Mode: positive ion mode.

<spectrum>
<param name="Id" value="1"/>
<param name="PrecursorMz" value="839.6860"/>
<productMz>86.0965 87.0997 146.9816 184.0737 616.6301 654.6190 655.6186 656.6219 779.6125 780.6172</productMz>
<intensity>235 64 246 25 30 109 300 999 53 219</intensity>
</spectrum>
Tentatively the lipid SM 42:1;O2 (C47H95N2O6P, [M+Na]+). What was isolated is the M+2 isotope of that ion. Estimated probability 0.63.

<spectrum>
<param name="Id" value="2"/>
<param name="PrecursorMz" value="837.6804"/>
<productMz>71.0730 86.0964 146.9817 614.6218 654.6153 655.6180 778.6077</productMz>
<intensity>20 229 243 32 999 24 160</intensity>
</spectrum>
Likely the lipid SM 42:1;O2 (C47H95N2O6P, [M+Na]+). Estimated probability 0.84.
Fragment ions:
  778.6077 = C44H86NNaO6P+ (loss of C3H9N)
  654.6153 = C42H81NNaO2+
  146.9817 = C2H5NaO4P+
  86.0964 = C5H12N+

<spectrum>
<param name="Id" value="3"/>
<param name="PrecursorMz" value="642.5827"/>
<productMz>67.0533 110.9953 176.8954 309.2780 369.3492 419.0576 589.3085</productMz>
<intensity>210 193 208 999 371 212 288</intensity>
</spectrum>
Best ion formula, uncertain: C39H78NO5+. What was isolated is the M+2 isotope of that ion.
